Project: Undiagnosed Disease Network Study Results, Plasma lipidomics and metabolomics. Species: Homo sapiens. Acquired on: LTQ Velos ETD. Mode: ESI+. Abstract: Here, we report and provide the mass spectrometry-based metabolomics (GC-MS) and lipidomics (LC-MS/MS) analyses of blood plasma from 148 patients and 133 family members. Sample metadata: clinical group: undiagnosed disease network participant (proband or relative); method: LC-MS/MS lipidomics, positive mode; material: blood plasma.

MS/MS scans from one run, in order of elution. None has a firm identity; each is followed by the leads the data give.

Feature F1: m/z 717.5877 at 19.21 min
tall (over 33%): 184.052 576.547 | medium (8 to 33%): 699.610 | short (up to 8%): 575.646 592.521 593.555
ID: Likely the lipid SM 35:1;O2 (C40H81N2O6P, [M+H]+). This scan alone may not settle the call. Estimated probability 0.79.
Assigned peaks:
576.547 C34H75NO3P+

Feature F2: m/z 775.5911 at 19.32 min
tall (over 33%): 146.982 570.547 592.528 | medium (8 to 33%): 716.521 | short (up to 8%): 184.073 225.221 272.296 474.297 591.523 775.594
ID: Tentative composition C42H84N2O8P+. This scan alone may not settle the call. Estimated probability 0.77.
Assigned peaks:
184.073 C5H15NO4P+
474.297 C24H45NO6P+
592.528 C37H70NO4+
716.521 C39H75NO8P+ (loss of C3H9N)
775.594 C42H84N2O8P+ precursor

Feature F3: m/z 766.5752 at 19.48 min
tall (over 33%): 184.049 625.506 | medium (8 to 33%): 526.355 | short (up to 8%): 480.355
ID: Tentative composition C44H81NO7P+. This scan alone may not settle the call. Estimated probability 0.82.
Assigned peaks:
625.506 C40H67NO4+•

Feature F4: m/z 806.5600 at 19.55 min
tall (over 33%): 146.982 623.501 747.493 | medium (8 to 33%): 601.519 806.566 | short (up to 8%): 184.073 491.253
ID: Likely the lipid PC 36:3 (C44H82NO8P, [M+Na]+). Estimated probability 0.84.
Assigned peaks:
146.982 C2H5NaO4P+
601.519 C39H69O4+
747.493 C41H73NaO8P+ (loss of C3H9N)
806.566 C44H82NNaO8P+ precursor

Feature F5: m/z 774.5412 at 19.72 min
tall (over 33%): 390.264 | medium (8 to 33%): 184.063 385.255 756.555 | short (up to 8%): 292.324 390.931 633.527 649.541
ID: Tentative composition C45H77NO7P+. This scan alone may not settle the call. Estimated probability 0.78.
Assigned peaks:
390.264 C23H36NO4+

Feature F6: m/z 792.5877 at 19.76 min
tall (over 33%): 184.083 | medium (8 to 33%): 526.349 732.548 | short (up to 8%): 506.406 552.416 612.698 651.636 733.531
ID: Tentative composition C46H83NO7P+.

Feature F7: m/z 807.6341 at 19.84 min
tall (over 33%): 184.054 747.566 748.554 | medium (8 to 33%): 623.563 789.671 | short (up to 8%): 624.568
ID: Tentative composition C47H88N2O6P+. This scan alone may not settle the call.

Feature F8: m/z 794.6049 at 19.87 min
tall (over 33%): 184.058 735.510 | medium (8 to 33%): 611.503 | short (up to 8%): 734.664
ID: Tentative composition C46H85NO7P+. This scan alone may not settle the call.

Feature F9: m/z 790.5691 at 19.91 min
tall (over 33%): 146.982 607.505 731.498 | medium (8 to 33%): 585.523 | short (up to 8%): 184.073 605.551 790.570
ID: Likely formula C44H82NO7P ([M+Na]+, ion C44H82NNaO7P+). Estimated probability 0.75.
Assigned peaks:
146.982 C2H5NaO4P+
585.523 C39H69O3+
605.551 C39H73O4+
731.498 C41H73NaO7P+ (loss of C3H9N)
790.570 C44H82NNaO7P+ precursor

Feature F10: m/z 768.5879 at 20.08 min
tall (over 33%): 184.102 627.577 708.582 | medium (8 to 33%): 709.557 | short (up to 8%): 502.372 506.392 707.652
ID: Tentative composition C44H83NO7P+. This scan alone may not settle the call.

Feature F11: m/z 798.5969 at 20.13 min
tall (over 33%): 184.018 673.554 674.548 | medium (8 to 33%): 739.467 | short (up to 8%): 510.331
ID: Tentative composition C45H85NO8P+. This scan alone may not settle the call. Much of the strong signal is not assigned to this ion.

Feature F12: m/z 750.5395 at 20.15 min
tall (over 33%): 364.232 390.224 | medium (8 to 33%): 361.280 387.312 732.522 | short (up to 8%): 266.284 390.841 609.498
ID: Tentative composition C43H77NO7P+. This scan alone may not settle the call.

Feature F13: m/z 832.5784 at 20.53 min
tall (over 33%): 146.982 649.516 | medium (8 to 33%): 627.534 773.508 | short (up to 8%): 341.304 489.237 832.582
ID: Tentatively the lipid PC 38:4 (C46H84NO8P, [M+Na]+). Estimated probability 0.50.
Assigned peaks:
146.982 C2H5NaO4P+
341.304 C21H41O3+
489.237 C25H39NaO6P+
627.534 C41H71O4+
773.508 C43H75NaO8P+ (loss of C3H9N)
832.582 C46H84NNaO8P+ precursor

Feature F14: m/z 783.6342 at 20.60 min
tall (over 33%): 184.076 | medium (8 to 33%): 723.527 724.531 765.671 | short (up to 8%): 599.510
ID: Likely formula C45H87N2O6P ([M+H]+, ion C45H88N2O6P+). This scan alone may not settle the call. Estimated probability 0.80.
Assigned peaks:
184.076 C12H10NO+

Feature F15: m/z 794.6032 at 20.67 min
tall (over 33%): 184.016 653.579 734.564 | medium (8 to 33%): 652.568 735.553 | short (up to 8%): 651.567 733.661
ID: Tentative composition C46H85NO7P+. This scan alone may not settle the call. Estimated probability 0.72.
Assigned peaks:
184.016 C7H7NO3P+
651.567 C37H80O6P+
652.568 C43H74NO3+
735.553 C43H78NO6P+•
